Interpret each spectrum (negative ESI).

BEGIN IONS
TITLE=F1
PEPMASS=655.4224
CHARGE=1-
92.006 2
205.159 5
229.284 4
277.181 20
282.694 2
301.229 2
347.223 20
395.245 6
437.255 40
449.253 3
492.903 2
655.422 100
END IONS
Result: [M-H]- of C39H60O8; a weak lead is CC(C)(C)c1cc(CCC(=O)OCC(CO)(CO)COC(=O)CCc2cc(C(C)(C)C)c(O)c(C(C)(C)C)c2)cc(C(C)(C)C)c1O or something close to it. Retention time: 4.9 min. Collision energy 25.
Peaks:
655.422 = C39H59O8- (precursor)
449.253 = C25H37O7-
437.255 = C24H37O7-
395.245 = C22H35O6-
347.223 = C21H31O4-
277.181 = C17H25O3-
205.159 = C14H21O-
Possible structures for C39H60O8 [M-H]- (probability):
38% CC(C)(C)c1cc(CCC(=O)OCC(CO)(CO)COC(=O)CCc2cc(C(C)(C)C)c(O)c(C(C)(C)C)c2)cc(C(C)(C)C)c1O
62% other

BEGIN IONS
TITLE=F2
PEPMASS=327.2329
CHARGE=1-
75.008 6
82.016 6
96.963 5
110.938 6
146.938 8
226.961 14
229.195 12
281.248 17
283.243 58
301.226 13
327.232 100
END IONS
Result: The ion is C22H31O2-. May be an in-source fragment. Retention time: 4.8 min. Collision energy 25.

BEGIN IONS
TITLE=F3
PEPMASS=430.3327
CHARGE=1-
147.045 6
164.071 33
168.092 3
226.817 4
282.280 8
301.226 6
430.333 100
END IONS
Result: Likely N-Stearoyl phenylalanine, CCCCCCCCCCCCCCCCCC(=O)NC(Cc1ccccc1)C(=O)O or a close isomer (C27H45NO3, [M-H]-). Retention time: 4.9 min. Collision energy 25.
Peaks:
430.333 = C27H44NO3- (precursor)
282.280 = C18H36NO-
164.071 = C9H10NO2-
147.045 = C9H7O2-
Possible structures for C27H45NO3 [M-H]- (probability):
77% N-Stearoyl phenylalanine, CCCCCCCCCCCCCCCCCC(=O)NC(Cc1ccccc1)C(=O)O
23% other

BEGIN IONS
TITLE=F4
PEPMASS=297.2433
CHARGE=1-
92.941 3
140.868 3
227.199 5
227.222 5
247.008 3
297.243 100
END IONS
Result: Best ion formula, uncertain: C18H33O3-. A better scan would help confirm this. Retention time: 4.9 min. Collision energy 25.

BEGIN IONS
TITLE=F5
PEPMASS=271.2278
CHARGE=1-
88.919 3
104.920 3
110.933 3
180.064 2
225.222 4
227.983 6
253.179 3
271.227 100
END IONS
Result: Best ion formula, uncertain: C16H31O3-. Retention time: 4.8 min. Collision energy 25.

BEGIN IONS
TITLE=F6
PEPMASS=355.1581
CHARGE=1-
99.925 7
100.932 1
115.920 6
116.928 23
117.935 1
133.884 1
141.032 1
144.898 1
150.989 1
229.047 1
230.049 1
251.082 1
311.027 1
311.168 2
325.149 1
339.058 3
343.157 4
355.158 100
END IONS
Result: Probably not a sample metabolite as such: iron adduct ion, FeC17H31O4-. Retention time: 4.8 min. Collision energy 25.

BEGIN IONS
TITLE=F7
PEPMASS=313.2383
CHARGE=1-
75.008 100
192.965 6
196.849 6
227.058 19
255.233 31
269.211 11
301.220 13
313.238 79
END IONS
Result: Likely formula C18H34O4 ([M-H]-, ion C18H33O4-). Retention time: 4.9 min. Collision energy 25.

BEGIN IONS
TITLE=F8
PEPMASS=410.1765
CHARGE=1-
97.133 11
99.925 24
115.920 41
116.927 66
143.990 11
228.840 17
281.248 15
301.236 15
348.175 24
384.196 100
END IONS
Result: Probably not a sample metabolite as such: iron adduct ion, FeC17H37NO4Cl-. Retention time: 4.9 min. Collision energy 25.

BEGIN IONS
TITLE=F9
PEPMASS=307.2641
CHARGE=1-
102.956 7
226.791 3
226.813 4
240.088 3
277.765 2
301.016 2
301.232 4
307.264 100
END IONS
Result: Best ion formula, uncertain: C20H35O2-. A better scan would help confirm this. Retention time: 4.8 min. Collision energy 25.

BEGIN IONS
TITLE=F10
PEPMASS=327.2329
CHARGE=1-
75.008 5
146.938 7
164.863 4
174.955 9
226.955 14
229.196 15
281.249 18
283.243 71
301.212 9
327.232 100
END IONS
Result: Likely the lipid FA 22:6 (C22H32O2, [M-H]-). Retention time: 4.7 min. Collision energy 25.
Peaks:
327.232 = C22H31O2- (precursor)
283.243 = C21H31- (loss of CO2)
229.196 = C17H25- (loss of C5H6O2)

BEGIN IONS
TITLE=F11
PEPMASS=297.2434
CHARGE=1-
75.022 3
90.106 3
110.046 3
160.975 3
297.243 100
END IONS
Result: Best ion formula, uncertain: C18H33O3-. Retention time: 4.8 min. Collision energy 25.

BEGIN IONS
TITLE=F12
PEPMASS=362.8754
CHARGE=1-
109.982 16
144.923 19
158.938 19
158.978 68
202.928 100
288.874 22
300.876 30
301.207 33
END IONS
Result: Reads as inorganic or metal-containing ion. Retention time: 4.9 min. Collision energy 25.

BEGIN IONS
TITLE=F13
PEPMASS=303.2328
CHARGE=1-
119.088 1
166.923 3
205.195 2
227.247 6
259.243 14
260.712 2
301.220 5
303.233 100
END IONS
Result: The ion is C20H31O2-. A better scan would help confirm this. Retention time: 5.0 min. Collision energy 25.

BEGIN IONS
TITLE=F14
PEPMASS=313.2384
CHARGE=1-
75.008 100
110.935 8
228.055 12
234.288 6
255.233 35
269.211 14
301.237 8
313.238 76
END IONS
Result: Likely formula C18H34O4 ([M-H]-, ion C18H33O4-). Retention time: 4.8 min. Collision energy 25.

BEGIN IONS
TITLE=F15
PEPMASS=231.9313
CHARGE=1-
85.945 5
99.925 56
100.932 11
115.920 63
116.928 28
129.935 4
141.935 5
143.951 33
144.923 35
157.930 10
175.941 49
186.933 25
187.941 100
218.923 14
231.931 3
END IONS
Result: Reads as inorganic or metal-containing ion. Retention time: 4.7 min. Collision energy 25.

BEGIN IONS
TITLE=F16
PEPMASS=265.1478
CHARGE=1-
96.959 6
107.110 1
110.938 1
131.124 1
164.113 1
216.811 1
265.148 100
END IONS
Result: The ion is C12H25O4S-. A better scan would help confirm this. Retention time: 4.9 min. Collision energy 25.

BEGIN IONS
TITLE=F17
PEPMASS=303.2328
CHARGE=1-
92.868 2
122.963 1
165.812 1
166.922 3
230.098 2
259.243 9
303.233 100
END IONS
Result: Best ion formula, uncertain: C20H31O2-. Retention time: 4.7 min. Collision energy 25.

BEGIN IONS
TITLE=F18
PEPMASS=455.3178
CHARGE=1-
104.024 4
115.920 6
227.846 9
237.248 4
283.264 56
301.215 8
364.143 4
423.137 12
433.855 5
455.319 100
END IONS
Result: Candidate ion formulas, none certain: C29H43O4- (27% of fragment height). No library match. Retention time: 4.9 min. Collision energy 25.

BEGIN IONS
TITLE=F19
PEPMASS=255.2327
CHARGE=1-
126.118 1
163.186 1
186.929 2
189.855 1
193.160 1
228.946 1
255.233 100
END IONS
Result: Reads as inorganic or metal-containing ion. A better scan would help confirm this. Retention time: 4.8 min. Collision energy 25.

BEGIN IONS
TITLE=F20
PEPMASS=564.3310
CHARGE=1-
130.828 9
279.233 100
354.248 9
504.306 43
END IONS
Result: Likely the lipid LPC 18:2 (C26H50NO7P, [M+HCOO]-). Retention time: 4.7 min. Collision energy 25.
Peaks:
279.233 = C18H31O2-

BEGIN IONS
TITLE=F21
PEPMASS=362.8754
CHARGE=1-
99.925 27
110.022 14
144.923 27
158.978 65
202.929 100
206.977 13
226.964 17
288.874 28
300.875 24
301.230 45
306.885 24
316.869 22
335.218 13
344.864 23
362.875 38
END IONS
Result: Reads as inorganic or metal-containing ion. Retention time: 4.7 min. Collision energy 25.

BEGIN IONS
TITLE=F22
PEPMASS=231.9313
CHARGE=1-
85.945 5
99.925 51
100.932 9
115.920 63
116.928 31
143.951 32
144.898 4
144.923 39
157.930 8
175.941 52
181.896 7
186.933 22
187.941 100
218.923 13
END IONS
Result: Reads as inorganic or metal-containing ion. Retention time: 4.9 min. Collision energy 25.

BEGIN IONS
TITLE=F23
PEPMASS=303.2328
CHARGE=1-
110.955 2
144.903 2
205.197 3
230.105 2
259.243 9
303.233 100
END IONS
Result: Tentatively the lipid FA 20:4 (C20H32O2, [M-H]-). Retention time: 4.8 min. Collision energy 25.
Peaks:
303.233 = C20H31O2- (precursor)
259.243 = C19H31- (loss of CO2)
205.197 = C15H25- (loss of C5H6O2)

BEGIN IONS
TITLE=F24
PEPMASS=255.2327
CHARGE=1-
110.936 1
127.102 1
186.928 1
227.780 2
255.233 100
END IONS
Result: Reads as inorganic or metal-containing ion. A better scan would help confirm this. Retention time: 4.9 min. Collision energy 25.

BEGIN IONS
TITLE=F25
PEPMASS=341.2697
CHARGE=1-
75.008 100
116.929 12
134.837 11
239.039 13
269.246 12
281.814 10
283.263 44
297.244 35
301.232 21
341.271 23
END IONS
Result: Best ion formula, uncertain: C20H37O4-. A better scan would help confirm this. Retention time: 4.9 min. Collision energy 25.

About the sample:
Acquired on: Thermo Q Exactive Plus Orbitrap
Method: negative mode, reversed phase C18
Run type: pooled QC
This injection: material: Liver; chromatography: Reversed phase; ACQUITY UPLC CSH C18 (100 x 2.1mm,1.7um)
Title: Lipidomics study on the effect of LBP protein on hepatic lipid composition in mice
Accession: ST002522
